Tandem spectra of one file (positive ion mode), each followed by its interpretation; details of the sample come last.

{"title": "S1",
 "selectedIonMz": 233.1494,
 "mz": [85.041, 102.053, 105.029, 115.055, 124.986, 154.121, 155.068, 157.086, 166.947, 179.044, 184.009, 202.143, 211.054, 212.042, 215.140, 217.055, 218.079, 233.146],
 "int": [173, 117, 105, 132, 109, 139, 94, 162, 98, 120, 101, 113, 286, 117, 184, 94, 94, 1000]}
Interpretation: Small ions: 157.086 C8H13O3+. Eluted at 1.8 min.

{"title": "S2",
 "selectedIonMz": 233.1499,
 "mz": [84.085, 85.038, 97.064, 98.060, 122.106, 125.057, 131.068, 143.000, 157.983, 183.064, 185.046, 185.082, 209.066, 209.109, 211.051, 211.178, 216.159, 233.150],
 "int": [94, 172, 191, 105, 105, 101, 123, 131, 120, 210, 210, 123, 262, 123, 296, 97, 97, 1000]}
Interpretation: Tentative composition C10H21N2O4+. This spectrum alone may not be enough to confirm it. Eluted at 1.8 min.

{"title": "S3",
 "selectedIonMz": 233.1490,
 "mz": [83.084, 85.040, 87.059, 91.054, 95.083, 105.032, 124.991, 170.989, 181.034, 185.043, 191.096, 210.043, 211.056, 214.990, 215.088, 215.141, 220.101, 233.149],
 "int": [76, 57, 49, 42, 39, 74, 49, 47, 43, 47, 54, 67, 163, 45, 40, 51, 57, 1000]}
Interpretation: Tentative composition C10H21N2O4+. This spectrum alone may not be enough to confirm it. Eluted at 1.8 min.

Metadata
Organism or sample type: Homo sapiens
Mass spectrometer: maXis
Study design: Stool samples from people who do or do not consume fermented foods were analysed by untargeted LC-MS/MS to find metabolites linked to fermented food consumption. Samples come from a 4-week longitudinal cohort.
Material: feces
Dataset: Danone fermentation study
